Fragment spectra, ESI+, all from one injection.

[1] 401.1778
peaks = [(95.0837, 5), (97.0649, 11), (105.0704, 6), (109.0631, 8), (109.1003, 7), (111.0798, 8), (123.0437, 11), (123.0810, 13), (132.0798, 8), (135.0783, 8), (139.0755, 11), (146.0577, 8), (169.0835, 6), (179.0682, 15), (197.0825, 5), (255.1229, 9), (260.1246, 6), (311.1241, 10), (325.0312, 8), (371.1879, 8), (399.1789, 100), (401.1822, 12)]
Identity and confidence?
Low-mass fragments fit 123.0810 C8H11O+, 105.0704 C8H9+. RT 228 s.

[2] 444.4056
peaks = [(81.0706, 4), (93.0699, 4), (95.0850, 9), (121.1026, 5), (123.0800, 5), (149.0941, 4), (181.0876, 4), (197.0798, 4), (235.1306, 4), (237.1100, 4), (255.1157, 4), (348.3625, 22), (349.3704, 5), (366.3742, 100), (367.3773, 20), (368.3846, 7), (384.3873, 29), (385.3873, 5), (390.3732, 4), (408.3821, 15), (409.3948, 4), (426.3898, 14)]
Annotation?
Tentative composition C26H54NO4+. Confidence 0.85. RT 315 s.
Assigned peaks: 95.0850 C7H11+; 123.0800 C8H11O+; 348.3625 C24H46N+ (loss of C2H8O4); 366.3742 C24H48NO+ (loss of C2H6O3); 408.3821 C26H50NO2+ (loss of 2 H2O); 426.3898 C26H52NO3+ (loss of H2O)

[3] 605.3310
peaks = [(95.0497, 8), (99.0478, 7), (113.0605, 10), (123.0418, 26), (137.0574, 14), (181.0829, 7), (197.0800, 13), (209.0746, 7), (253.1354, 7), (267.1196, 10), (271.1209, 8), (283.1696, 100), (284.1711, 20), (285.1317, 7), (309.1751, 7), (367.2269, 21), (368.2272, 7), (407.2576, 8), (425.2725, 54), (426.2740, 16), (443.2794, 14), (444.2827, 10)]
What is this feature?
Tentative composition C33H49O10+. Confidence 0.80. RT 240 s.
Assigned peaks: 95.0497 C6H7O+; 113.0605 C6H9O2+; 283.1696 C19H23O2+; 285.1317 C14H21O6+; 367.2269 C24H31O3+; 407.2576 C27H35O3+; 425.2725 C20H41O9+; 443.2794 C27H39O5+

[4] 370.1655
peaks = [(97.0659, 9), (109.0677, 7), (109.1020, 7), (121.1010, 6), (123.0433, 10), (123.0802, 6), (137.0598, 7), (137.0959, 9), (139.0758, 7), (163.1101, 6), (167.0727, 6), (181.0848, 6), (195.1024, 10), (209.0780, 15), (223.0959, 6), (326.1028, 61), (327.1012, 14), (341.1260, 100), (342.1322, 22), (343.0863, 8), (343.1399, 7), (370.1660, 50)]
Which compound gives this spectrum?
Tentative composition C21H24NO5+. Confidence 0.72. RT 292 s.
Assigned peaks: 109.1020 C8H13+; 121.1010 C9H13+; 123.0802 C8H11O+; 137.0959 C9H13O+; 139.0758 C8H11O2+; 163.1101 C11H15O+; 223.0959 C12H15O4+; 326.1028 C18H16NO5+ (loss of C3H8); 370.1660 C21H24NO5+ precursor

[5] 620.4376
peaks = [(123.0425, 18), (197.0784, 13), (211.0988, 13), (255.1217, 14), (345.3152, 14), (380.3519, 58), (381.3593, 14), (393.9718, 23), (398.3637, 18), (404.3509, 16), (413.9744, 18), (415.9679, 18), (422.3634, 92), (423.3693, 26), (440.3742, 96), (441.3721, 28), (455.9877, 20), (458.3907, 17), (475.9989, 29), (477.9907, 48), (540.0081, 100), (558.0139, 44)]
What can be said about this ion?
Tentative composition C32H62NO10+. Confidence 0.72. RT 238 s.
Assigned peaks: 380.3519 C24H46NO2+; 398.3637 C24H48NO3+; 422.3634 C26H48NO3+; 440.3742 C26H50NO4+; 441.3721 C30H49O2+

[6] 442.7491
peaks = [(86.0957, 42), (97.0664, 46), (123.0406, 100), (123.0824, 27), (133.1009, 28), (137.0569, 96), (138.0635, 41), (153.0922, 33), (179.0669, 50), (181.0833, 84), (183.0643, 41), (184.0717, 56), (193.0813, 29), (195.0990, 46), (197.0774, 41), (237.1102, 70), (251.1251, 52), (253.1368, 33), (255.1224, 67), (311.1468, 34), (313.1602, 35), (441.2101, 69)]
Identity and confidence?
Low-mass fragments fit 133.1009 C10H13+, 86.0957 C5H12N+. RT 373 s.

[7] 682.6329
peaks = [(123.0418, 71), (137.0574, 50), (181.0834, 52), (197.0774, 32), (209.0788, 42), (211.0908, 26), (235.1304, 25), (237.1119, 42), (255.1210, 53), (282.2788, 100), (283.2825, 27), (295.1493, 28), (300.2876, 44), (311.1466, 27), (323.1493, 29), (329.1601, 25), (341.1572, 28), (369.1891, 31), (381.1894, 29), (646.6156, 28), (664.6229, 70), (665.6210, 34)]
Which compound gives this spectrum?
A weak lead: Cer 42:1;O4, C42H83NO5, [M+H]+. RT 467 s.

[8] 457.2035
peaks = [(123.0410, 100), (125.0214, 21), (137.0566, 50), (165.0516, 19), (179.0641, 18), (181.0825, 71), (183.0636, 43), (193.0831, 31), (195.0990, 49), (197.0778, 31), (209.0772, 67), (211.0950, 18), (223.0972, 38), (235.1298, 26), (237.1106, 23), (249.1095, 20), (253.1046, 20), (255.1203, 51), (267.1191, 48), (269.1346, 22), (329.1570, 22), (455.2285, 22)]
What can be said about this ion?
C20H34NaO10+; most likely C20H34O10 as [M+Na]+. No structure assigned. This scan alone may not settle the call. Confidence 0.71. RT 537 s.
Assigned peaks: 125.0214 C4H6NaO3+; 165.0516 C7H10NaO3+; 223.0972 C12H15O4+; 235.1298 C12H20NaO3+; 267.1191 C12H20NaO5+; 269.1346 C12H22NaO5+

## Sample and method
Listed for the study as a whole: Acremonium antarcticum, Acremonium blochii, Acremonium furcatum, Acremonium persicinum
Acquired on: impact HD
Preparation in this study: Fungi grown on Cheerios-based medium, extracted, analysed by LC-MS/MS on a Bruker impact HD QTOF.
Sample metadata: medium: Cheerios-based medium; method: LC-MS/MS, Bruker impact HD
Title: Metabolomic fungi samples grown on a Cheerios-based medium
